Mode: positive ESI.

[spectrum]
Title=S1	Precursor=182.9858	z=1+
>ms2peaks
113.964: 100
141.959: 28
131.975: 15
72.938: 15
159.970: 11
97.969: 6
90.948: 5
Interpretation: Reads as inorganic or metal-containing ion. Retention 6.2 min.

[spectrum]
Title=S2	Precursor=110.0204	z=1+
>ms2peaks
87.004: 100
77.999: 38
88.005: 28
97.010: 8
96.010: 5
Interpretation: Likely magnesium adduct ion: MgC2H4N3O+. A better scan would help confirm this. Retention 6.2 min.

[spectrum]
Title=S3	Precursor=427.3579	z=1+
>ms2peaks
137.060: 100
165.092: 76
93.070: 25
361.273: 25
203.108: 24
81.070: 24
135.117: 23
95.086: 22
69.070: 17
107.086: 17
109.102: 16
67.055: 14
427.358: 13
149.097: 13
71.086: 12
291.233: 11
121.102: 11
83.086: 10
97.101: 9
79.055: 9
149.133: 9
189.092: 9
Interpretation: Ion formula probably C29H47O2+. Retention 6.3 min.
Chance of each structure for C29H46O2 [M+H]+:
  CC(C)=CCCC(C)=CCCC(C)CCCC1(C)CCc2c(C)c(O)c(C)c(C)c2O1: 0.43
  C=CC(C(C)CCC=C(C)CCCC(C)C)C1(C)CCc2c(C)c(O)c(C)c(C)c2O1: 0.04
  C=C(C)C1CCC(C)=CC1c1c(O)cc(CCCCCCCCCCCCC)cc1O: 0.03
  not listed: 0.50
Peaks:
  67.055 = C5H7+
  69.070 = C5H9+
  71.086 = C5H11+
  79.055 = C6H7+
  81.070 = C6H9+
  83.086 = C6H11+
  93.070 = C7H9+
  95.086 = C7H11+
  97.101 = C7H13+
  107.086 = C8H11+
  109.102 = C8H13+
  121.102 = C9H13+
  135.117 = C10H15+
  137.060 = C8H9O2+
  149.097 = C10H13O+
  149.133 = C11H17+
  165.092 = C10H13O2+
  189.092 = C12H13O2+
  203.108 = C13H15O2+
  291.233 = C19H31O2+
  427.358 = precursor

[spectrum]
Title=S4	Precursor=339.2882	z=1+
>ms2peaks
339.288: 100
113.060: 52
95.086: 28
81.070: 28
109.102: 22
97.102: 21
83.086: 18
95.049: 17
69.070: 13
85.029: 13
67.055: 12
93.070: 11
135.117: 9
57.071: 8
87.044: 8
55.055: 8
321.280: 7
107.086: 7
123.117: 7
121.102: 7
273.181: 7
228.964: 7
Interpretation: Small ions: 135.117 C10H15+, 123.117 C9H15+, 121.102 C9H13+, 113.060 C6H9O2+, 109.102 C8H13+, 107.086 C8H11+, 97.102 C7H13+, 95.086 C7H11+, 95.049 C6H7O+, 93.070 C7H9+, 87.044 C4H7O2+, 85.029 C4H5O2+, 83.086 C6H11+, 81.070 C6H9+, 69.070 C5H9+, 67.055 C5H7+, 57.071 C4H9+. Candidate ion formulas, none certain: C19H40NaO3+ (89% of fragment height). Retention 6.4 min.

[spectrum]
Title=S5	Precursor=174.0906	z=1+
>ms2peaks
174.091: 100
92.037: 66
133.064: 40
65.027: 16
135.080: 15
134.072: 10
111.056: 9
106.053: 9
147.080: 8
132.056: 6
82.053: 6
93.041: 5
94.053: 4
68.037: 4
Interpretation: Precursor loses HCN to 147.080. Small ions: 134.072 C7H8N3+, 132.056 C7H6N3+. Retention 6.4 min.

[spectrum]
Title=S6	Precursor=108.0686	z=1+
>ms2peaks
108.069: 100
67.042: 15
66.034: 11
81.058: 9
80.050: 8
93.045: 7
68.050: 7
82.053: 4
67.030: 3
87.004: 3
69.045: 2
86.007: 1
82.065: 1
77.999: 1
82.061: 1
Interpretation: Precursor loses HCN to 81.058. Small ions: 93.045 C5H5N2+, 80.050 C5H6N+, 69.045 C3H5N2+, 68.050 C4H6N+, 67.030 C3H3N2+, 66.034 C4H4N+. Retention 6.4 min.

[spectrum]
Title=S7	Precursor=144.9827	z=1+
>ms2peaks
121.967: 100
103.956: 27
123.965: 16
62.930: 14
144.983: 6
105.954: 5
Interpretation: Reads as inorganic or metal-containing ion. Retention 6.4 min.

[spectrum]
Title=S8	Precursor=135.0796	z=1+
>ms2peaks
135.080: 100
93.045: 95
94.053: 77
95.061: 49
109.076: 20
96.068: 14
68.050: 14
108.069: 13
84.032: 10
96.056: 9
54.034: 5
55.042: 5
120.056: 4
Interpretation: Precursor loses HCN to 108.069. Small ions: 96.056 C4H6N3+, 95.061 C5H7N2+, 93.045 C5H5N2+, 68.050 C4H6N+. Retention 6.5 min.

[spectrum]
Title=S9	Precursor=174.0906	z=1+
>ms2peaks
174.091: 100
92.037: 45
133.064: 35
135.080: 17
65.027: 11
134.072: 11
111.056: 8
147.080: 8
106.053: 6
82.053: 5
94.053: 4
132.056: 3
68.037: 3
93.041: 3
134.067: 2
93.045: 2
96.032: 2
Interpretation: Precursor loses HCN to 147.080. Small ions: 134.072 C7H8N3+, 132.056 C7H6N3+. Retention 6.6 min.

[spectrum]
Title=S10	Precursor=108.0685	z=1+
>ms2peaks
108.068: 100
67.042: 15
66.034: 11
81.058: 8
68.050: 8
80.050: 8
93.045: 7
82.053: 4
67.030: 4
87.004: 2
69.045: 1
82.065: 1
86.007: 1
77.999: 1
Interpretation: Precursor loses HCN to 81.058. Small ions: 93.045 C5H5N2+, 80.050 C5H6N+, 69.045 C3H5N2+, 68.050 C4H6N+, 67.030 C3H3N2+, 66.034 C4H4N+. Retention 6.6 min.

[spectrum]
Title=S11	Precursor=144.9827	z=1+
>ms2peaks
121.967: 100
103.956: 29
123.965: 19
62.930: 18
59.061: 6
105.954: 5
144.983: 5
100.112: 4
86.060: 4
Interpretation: Reads as inorganic or metal-containing ion. Retention 6.7 min.

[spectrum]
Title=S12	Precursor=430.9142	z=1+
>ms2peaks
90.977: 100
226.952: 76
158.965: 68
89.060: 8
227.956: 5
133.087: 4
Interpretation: Likely salt cluster ion: C6H6O12Na7+. Retention 6.7 min.

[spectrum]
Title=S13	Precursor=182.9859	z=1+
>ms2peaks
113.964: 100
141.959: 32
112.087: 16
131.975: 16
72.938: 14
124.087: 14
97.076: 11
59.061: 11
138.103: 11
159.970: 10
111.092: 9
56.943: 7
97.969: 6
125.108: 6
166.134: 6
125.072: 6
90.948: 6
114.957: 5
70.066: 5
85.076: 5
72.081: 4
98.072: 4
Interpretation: Reads as inorganic or metal-containing ion. Retention 6.7 min.

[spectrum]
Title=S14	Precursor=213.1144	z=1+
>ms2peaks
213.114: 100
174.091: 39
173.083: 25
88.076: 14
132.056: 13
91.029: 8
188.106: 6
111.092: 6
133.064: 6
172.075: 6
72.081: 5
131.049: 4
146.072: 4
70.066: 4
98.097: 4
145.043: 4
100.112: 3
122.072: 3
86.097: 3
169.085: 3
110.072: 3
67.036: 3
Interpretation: Ion formula probably C12H13N4+. Retention 6.8 min.
Peaks:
  70.066 = C4H8N+
  91.029 = C5H3N2+
  110.072 = C5H8N3+
  122.072 = C6H8N3+ loss of C6H5N
  131.049 = C7H5N3+•
  132.056 = C7H6N3+ loss of C5H7N
  133.064 = C7H7N3+•
  146.072 = C8H8N3+ loss of C4H5N
  172.075 = C9H8N4+•
  173.083 = C9H9N4+ loss of C3H4
  174.091 = C9H10N4+•
  188.106 = C10H12N4+•
  213.114 = precursor

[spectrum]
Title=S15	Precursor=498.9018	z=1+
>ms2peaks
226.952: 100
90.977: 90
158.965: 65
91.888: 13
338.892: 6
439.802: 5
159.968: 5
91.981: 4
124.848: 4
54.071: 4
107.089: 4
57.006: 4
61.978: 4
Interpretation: Likely salt cluster ion: C7H3O10F6Na6+. Retention 6.8 min.

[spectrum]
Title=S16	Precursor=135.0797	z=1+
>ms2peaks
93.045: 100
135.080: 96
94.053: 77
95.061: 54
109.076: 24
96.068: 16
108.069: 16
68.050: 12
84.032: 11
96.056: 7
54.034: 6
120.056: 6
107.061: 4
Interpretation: Precursor loses HCN to 108.069. Small ions: 120.056 C6H6N3+, 96.056 C4H6N3+, 95.061 C5H7N2+, 93.045 C5H5N2+, 68.050 C4H6N+. Retention 6.8 min.

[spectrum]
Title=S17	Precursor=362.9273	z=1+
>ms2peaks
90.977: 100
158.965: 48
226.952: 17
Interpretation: Reads as inorganic or metal-containing ion. Retention 6.8 min.

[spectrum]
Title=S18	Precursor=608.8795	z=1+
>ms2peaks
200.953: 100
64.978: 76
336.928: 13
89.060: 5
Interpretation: Reads as inorganic or metal-containing ion. Retention 6.9 min.

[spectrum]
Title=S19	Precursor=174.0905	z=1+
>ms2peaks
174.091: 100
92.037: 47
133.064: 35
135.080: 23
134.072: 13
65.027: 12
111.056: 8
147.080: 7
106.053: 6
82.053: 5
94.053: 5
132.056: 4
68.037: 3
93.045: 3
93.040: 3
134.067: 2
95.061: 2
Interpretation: Precursor loses HCN to 147.080. Small ions: 134.072 C7H8N3+, 132.056 C7H6N3+. Retention 6.9 min.

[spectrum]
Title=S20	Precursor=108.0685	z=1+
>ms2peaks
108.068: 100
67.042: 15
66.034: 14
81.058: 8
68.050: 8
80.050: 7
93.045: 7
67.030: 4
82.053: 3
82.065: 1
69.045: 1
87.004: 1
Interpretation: Precursor loses HCN to 81.058. Small ions: 93.045 C5H5N2+, 80.050 C5H6N+, 69.045 C3H5N2+, 68.050 C4H6N+, 67.030 C3H3N2+, 66.034 C4H4N+. Retention 6.9 min.

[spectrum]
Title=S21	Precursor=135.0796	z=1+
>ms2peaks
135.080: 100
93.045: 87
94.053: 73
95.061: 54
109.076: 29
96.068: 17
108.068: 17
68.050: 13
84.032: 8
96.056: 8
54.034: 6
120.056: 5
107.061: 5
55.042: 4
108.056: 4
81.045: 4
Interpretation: Precursor loses HCN to 108.068. Small ions: 120.056 C6H6N3+, 107.061 C6H7N2+, 96.056 C4H6N3+, 95.061 C5H7N2+, 93.045 C5H5N2+, 68.050 C4H6N+. Retention 7.0 min.

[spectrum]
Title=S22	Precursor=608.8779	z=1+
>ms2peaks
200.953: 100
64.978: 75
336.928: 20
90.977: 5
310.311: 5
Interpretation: Reads as inorganic or metal-containing ion. Retention 7.0 min.

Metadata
Source: Homo sapiens
Mass spectrometer: Q Exactive
Extract: methanol-water (1:1)
Material form: aqueous
Treatment: vegan diet
Material: feces
Method: Q Exactive, C18 reverse phase, positive mode
Project: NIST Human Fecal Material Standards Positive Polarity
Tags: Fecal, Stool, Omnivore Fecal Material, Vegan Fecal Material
